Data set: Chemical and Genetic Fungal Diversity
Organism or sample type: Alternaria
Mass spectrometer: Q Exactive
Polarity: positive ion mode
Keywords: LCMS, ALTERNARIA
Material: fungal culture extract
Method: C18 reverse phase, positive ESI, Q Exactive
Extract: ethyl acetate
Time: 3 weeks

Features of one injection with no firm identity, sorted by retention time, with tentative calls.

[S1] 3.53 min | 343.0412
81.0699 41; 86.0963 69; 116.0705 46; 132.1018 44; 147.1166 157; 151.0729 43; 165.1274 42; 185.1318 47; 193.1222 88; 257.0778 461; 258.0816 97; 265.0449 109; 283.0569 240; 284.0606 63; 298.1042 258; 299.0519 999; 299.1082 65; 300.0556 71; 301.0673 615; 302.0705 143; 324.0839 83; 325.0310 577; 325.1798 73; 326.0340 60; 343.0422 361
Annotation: C15H12NaO8+; most likely C15H12O8 as [M+Na]+. No structure assigned. (p = 0.80).
Assigned peaks: m/z 299.0519 C14H12NaO6+ (CO2 lost); m/z 325.0310 C15H10NaO7+ (H2O lost); m/z 343.0422 precursor

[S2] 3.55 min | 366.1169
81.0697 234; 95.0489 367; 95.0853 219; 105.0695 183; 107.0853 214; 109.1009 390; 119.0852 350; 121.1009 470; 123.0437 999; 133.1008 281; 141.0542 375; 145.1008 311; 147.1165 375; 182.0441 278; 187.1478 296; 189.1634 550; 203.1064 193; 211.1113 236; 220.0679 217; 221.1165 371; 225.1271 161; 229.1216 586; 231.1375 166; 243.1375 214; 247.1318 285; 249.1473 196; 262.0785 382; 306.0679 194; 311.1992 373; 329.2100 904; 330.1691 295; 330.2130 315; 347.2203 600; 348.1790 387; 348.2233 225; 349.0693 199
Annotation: C17H20NO8+; most likely C17H19NO8 as [M+H]+. No structure assigned. This scan alone may not settle the call. (p = 0.71).
Assigned peaks: m/z 81.0697 C6H9+; m/z 95.0489 C6H7O+; m/z 95.0853 C7H11+; m/z 105.0695 C8H9+; m/z 107.0853 C8H11+; m/z 109.1009 C8H13+; m/z 119.0852 C9H11+; m/z 121.1009 C9H13+; m/z 123.0437 C7H7O2+; m/z 133.1008 C10H13+; m/z 141.0542 C7H9O3+; m/z 145.1008 C11H13+; m/z 147.1165 C11H15+; m/z 182.0441 C8H8NO4+; m/z 187.1478 C14H19+; m/z 203.1064 C13H15O2+; m/z 211.1113 C15H15O+; m/z 221.1165 C13H17O3+; m/z 225.1271 C16H17O+; m/z 229.1216 C15H17O2+; m/z 231.1375 C15H19O2+; m/z 247.1318 C15H19O3+

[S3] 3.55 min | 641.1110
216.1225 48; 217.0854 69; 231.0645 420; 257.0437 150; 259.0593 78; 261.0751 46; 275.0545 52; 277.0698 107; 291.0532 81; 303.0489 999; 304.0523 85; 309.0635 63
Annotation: Ion formula probably C30H25O16+. (p = 0.85).
Assigned peaks: m/z 217.0854 C13H13O3+; m/z 231.0645 C13H11O4+; m/z 257.0437 C14H9O5+; m/z 259.0593 C14H11O5+; m/z 261.0751 C14H13O5+; m/z 275.0545 C14H11O6+; m/z 277.0698 C14H13O6+; m/z 303.0489 C15H11O7+

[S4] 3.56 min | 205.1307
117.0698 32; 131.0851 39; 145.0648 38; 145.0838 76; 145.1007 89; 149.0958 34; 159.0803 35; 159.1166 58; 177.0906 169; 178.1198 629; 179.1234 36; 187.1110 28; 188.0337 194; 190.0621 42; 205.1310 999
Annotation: Ion formula probably C10H18N2NaO+. This scan alone may not settle the call. (p = 0.81).
Assigned peaks: m/z 117.0698 C9H9+ (CH9N2NaO lost); m/z 131.0851 C10H11+ (H7N2NaO lost); m/z 149.0958 C10H13O+ (H5N2Na lost); m/z 178.1198 C9H17NNaO+ (HCN lost); m/z 205.1310 precursor

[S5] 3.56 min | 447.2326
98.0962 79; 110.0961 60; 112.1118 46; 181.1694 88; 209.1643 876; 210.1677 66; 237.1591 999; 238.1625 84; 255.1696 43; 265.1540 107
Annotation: Ranked ion formulas (unconfirmed): C20H35N2O9+, score 0.58. Under C20H35N2O9+: main product ions: 265.1540 C14H21N2O3+, 255.1696 C13H23N2O3+, 237.1591 C13H21N2O2+, 209.1643 C12H21N2O+, 181.1694 C11H21N2+, 112.1118 C7H14N+, 110.0961 C7H12N+, 98.0962 C6H12N+.

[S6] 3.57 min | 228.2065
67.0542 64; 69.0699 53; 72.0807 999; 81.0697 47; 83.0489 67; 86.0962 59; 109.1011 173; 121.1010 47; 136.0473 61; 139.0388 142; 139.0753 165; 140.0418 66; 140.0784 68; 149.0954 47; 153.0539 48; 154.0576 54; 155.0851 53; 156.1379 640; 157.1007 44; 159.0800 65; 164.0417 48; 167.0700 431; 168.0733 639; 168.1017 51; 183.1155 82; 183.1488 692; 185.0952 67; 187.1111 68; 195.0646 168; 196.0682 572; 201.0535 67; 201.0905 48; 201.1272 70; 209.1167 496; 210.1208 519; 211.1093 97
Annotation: The ion is C12H26N3O+. This scan alone may not settle the call. Much of the strong signal is not assigned to this ion.

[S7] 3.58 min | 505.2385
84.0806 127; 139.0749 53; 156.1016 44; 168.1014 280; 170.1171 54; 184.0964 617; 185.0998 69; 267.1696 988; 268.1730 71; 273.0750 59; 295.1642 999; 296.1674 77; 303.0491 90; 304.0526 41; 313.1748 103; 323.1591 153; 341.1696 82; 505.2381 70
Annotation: By mass alone: 170.1171 C9H16NO2+, 84.0806 C5H10N+.

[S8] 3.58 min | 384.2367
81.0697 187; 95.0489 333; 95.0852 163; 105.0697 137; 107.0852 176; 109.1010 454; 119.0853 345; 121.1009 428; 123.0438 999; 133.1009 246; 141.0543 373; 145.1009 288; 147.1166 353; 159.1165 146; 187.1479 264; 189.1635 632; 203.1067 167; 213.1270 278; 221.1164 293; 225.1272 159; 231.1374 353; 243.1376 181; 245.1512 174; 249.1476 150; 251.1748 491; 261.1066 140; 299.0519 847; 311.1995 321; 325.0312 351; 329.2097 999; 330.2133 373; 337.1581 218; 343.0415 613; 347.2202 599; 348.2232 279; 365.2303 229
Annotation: The ion is C20H34NO6+. This scan alone may not settle the call.

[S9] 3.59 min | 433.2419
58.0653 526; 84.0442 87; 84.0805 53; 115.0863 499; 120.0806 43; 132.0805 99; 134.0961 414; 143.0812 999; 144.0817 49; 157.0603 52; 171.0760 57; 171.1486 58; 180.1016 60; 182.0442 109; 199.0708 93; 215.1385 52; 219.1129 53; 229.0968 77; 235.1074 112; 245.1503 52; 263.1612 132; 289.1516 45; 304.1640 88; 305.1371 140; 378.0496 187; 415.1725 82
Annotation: C22H33N4O5+; most likely C22H32N4O5 as [M+H]+. No structure assigned. This scan alone may not settle the call. (p = 0.78).
Assigned peaks: m/z 58.0653 C3H8N+; m/z 84.0442 C4H6NO+; m/z 84.0805 C5H10N+; m/z 115.0863 C5H11N2O+; m/z 120.0806 C8H10N+; m/z 132.0805 C9H10N+; m/z 134.0961 C9H12N+; m/z 143.0812 C6H11N2O2+; m/z 157.0603 C6H9N2O3+; m/z 171.0760 C7H11N2O3+; m/z 171.1486 C9H19N2O+; m/z 180.1016 C10H14NO2+; m/z 182.0442 C8H8NO4+; m/z 199.0708 C8H11N2O4+; m/z 215.1385 C10H19N2O3+; m/z 219.1129 C12H15N2O2+; m/z 229.0968 C13H13N2O2+; m/z 235.1074 C12H15N2O3+; m/z 263.1612 C14H21N3O2+•; m/z 304.1640 C16H22N3O3+; m/z 305.1371 C17H21O5+

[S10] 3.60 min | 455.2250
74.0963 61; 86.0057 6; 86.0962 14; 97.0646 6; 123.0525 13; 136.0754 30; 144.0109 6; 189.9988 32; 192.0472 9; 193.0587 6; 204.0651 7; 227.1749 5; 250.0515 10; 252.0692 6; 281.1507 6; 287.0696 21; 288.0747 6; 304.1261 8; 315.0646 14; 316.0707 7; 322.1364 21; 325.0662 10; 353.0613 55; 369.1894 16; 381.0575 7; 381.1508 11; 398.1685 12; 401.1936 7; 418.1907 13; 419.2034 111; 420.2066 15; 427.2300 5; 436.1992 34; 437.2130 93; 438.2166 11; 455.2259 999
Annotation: Losses from the precursor: 2 H2O to 419.2034. By mass alone: 136.0754 C8H10NO+, 97.0646 C6H9O+, 86.0962 C5H12N+, 74.0963 C4H12N+.

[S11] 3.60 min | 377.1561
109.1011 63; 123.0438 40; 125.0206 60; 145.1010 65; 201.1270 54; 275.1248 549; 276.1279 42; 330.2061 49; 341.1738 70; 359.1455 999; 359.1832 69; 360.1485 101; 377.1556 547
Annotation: C18H26NaO7+; most likely C18H26O7 as [M+Na]+. No structure assigned. This scan alone may not settle the call. (p = 0.92).
Assigned peaks: m/z 109.1011 C8H13+; m/z 123.0438 C7H7O2+; m/z 125.0206 C4H6NaO3+; m/z 145.1010 C11H13+; m/z 201.1270 C14H17O+; m/z 275.1248 C14H20NaO4+; m/z 359.1455 C18H24NaO6+ (H2O lost); m/z 377.1556 precursor

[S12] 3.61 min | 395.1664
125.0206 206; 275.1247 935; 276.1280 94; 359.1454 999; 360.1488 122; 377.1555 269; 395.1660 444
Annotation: C18H28NaO8+; most likely C18H28O8 as [M+Na]+. No structure assigned. (p = 0.82).
Assigned peaks: m/z 125.0206 C4H6NaO3+; m/z 275.1247 C14H20NaO4+; m/z 377.1555 C18H26NaO7+ (H2O lost); m/z 395.1660 precursor

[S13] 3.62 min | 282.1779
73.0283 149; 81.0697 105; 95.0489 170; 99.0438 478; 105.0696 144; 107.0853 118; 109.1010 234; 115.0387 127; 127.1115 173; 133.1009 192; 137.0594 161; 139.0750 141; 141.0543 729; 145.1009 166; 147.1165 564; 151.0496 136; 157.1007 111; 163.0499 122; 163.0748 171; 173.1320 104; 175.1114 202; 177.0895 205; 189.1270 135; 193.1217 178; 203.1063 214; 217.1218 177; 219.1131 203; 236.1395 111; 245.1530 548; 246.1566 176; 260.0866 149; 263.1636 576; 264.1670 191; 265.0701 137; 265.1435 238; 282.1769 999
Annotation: By mass alone: 127.1115 C8H15O+, 115.0387 C5H7O3+, 109.1010 C8H13+, 99.0438 C5H7O2+, 81.0697 C6H9+, 73.0283 C3H5O2+.

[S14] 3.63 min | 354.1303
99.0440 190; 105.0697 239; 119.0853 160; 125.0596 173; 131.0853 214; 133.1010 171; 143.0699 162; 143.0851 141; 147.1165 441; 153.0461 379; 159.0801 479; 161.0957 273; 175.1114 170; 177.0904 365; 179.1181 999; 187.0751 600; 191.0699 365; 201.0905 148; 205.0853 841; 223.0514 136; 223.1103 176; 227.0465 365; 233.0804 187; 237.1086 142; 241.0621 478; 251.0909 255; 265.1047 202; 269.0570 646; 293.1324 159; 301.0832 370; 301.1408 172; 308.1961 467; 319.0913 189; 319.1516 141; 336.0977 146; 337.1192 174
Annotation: Probably not a sample metabolite as such: calcium adduct ion, CaC11H26N2O8+. (p = 0.52)

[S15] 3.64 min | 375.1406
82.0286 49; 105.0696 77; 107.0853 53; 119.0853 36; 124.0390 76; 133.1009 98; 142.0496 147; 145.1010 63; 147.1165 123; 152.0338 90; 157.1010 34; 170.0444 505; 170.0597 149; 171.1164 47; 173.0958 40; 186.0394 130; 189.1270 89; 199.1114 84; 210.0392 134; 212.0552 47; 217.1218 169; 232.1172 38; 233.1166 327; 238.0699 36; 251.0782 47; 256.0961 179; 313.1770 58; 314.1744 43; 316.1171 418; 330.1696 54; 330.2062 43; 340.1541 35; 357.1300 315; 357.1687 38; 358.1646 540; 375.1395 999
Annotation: Ion formula probably C18H24NaO7+. This scan alone may not settle the call.

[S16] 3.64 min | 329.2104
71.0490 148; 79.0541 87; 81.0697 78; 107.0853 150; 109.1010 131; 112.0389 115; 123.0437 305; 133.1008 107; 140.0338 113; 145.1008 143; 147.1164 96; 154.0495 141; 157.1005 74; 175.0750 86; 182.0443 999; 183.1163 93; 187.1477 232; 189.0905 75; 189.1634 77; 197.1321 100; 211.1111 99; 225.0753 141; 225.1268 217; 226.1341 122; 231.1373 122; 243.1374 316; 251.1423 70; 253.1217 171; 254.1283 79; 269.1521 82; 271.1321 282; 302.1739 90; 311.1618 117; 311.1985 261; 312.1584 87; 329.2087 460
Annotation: The ion is C21H29O3+. (p = 1.00).
Assigned peaks: m/z 71.0490 C4H7O+; m/z 79.0541 C6H7+; m/z 81.0697 C6H9+; m/z 107.0853 C8H11+; m/z 109.1010 C8H13+; m/z 123.0437 C7H7O2+; m/z 133.1008 C10H13+; m/z 145.1008 C11H13+; m/z 147.1164 C11H15+; m/z 157.1005 C12H13+; m/z 175.0750 C11H11O2+; m/z 183.1163 C14H15+; m/z 187.1477 C14H19+; m/z 189.0905 C12H13O2+; m/z 189.1634 C14H21+; m/z 197.1321 C15H17+; m/z 211.1111 C15H15O+; m/z 225.1268 C16H17O+; m/z 226.1341 C16H18O+•; m/z 231.1373 C15H19O2+ (C6H10O lost); m/z 243.1374 C16H19O2+ (C5H10O lost); m/z 251.1423 C18H19O+ (C3H10O2 lost); m/z 269.1521 C18H21O2+ (C3H8O lost); m/z 271.1321 C17H19O3+ (C4H10 lost); m/z 311.1985 C21H27O2+ (H2O lost); m/z 329.2087 precursor
